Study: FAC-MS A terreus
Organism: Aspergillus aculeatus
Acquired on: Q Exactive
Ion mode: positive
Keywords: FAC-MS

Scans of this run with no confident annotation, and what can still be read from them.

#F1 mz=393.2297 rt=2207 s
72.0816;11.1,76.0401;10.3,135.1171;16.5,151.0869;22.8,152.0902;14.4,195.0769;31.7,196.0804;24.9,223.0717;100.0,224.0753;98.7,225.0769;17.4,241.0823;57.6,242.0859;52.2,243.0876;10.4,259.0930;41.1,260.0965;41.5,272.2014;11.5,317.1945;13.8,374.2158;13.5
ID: By mass alone: 76.0401 C2H6NO2+, 72.0816 C4H10N+. No formula scored well. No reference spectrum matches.

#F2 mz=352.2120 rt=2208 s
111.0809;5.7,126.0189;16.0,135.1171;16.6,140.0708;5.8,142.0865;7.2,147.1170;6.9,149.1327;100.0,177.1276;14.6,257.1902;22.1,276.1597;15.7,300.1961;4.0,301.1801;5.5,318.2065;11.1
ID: By mass alone: 147.1170 C11H15+, 126.0189 C5H4NO3+, 111.0809 C7H11O+. No formula scored well. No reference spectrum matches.

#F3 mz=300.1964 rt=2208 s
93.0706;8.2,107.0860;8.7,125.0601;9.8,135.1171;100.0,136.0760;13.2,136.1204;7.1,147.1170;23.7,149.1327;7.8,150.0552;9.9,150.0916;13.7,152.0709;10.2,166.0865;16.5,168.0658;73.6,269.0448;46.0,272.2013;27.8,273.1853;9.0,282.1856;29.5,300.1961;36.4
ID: By mass alone: 147.1170 C11H15+, 125.0601 C7H9O2+, 107.0860 C8H11+, 93.0706 C7H9+. No formula scored well. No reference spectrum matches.

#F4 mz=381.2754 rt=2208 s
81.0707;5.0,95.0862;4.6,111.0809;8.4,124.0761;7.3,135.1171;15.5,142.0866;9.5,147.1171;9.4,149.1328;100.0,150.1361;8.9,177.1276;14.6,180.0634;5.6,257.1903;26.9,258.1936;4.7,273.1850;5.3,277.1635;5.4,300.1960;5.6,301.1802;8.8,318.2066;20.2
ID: By mass alone: 147.1171 C11H15+, 124.0761 C7H10NO+, 111.0809 C7H11O+, 81.0707 C6H9+. No formula scored well. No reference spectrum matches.

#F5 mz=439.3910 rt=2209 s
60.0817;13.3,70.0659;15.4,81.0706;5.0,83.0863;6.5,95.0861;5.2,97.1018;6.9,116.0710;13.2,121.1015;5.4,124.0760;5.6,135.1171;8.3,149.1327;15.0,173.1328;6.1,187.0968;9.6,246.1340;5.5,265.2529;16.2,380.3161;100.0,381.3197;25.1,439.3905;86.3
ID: By mass alone: 173.1328 C13H17+, 124.0760 C7H10NO+, 121.1015 C9H13+, 116.0710 C5H10NO2+, 97.1018 C7H13+, 95.0861 C7H11+, 83.0863 C6H11+, 81.0706 C6H9+, 70.0659 C4H8N+, 60.0817 C3H10N+. No formula scored well. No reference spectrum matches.

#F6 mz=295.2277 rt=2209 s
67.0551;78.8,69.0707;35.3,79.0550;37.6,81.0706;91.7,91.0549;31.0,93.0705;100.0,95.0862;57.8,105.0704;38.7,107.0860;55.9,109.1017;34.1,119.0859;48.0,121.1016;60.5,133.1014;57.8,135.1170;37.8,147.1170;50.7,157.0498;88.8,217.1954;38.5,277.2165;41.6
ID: By mass alone: 147.1170 C11H15+, 133.1014 C10H13+, 121.1016 C9H13+, 119.0859 C9H11+, 109.1017 C8H13+, 107.0860 C8H11+, 105.0704 C8H9+, 95.0862 C7H11+, 93.0705 C7H9+, 91.0549 C7H7+, 81.0706 C6H9+, 79.0550 C6H7+, 69.0707 C5H9+, 67.0551 C5H7+. No formula scored well. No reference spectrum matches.

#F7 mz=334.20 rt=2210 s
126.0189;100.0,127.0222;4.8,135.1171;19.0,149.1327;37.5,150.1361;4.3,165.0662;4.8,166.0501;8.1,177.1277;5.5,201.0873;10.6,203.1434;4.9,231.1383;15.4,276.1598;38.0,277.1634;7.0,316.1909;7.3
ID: By mass alone: 126.0189 C5H4NO3+. No formula scored well. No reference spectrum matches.

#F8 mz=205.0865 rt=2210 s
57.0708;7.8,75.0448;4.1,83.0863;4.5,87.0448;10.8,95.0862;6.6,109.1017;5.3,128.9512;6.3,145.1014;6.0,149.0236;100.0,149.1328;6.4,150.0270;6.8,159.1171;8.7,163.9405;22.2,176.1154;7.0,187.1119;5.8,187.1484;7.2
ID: By mass alone: 145.1014 C11H13+, 95.0862 C7H11+, 87.0448 C4H7O2+, 57.0708 C4H9+. No formula scored well. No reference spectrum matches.

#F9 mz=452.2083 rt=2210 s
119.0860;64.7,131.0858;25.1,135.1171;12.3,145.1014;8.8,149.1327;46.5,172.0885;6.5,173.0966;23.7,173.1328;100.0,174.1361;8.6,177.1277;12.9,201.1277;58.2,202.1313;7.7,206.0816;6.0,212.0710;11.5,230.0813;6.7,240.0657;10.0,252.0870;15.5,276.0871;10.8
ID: By mass alone: 173.1328 C13H17+, 145.1014 C11H13+, 131.0858 C10H11+, 119.0860 C9H11+. No formula scored well. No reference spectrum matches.

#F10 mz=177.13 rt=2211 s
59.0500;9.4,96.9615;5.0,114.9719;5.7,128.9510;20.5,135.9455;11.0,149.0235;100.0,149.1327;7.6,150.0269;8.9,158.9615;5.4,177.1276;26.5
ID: By mass alone: 59.0500 C3H7O+. No formula scored well. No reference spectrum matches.

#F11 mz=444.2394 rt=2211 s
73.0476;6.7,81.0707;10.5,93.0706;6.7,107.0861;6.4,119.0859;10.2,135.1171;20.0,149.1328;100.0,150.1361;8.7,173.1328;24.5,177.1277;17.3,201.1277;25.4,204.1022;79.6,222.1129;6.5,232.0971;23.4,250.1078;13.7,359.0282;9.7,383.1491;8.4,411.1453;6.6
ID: By mass alone: 173.1328 C13H17+, 119.0859 C9H11+, 107.0861 C8H11+, 93.0706 C7H9+, 81.0707 C6H9+. No formula scored well. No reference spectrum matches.

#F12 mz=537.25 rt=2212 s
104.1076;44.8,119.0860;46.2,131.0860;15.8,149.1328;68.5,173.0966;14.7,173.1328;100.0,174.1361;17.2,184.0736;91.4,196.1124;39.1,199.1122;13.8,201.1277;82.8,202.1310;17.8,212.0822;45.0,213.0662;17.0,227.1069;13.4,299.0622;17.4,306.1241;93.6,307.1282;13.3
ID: By mass alone: 173.1328 C13H17+, 131.0860 C10H11+, 119.0860 C9H11+, 104.1076 C5H14NO+. No formula scored well. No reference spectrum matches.

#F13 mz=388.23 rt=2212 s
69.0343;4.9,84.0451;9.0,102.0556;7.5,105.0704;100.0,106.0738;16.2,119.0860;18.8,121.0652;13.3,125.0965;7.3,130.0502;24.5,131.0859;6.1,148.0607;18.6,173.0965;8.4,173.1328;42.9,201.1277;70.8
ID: By mass alone: 173.1328 C13H17+, 131.0859 C10H11+, 130.0502 C5H8NO3+, 125.0965 C8H13O+, 121.0652 C8H9O+, 119.0860 C9H11+, 105.0704 C8H9+, 102.0556 C4H8NO2+, 84.0451 C4H6NO+. No formula scored well. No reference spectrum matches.

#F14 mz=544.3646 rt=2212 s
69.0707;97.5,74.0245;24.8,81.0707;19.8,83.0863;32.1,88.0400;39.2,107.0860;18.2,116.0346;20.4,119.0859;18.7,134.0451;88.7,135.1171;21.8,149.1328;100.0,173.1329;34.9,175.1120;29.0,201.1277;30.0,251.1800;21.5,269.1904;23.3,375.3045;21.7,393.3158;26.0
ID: By mass alone: 173.1329 C13H17+, 119.0859 C9H11+, 116.0346 C4H6NO3+, 107.0860 C8H11+, 88.0400 C3H6NO2+, 83.0863 C6H11+, 81.0707 C6H9+, 74.0245 C2H4NO2+, 69.0707 C5H9+. No formula scored well. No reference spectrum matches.

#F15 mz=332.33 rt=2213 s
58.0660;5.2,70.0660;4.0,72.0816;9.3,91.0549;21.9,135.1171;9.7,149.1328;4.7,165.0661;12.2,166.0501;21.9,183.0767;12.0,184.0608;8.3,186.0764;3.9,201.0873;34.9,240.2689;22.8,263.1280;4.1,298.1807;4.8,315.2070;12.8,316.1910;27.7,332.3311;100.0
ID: By mass alone: 91.0549 C7H7+, 72.0816 C4H10N+, 70.0660 C4H8N+, 58.0660 C3H8N+. No formula scored well. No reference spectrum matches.
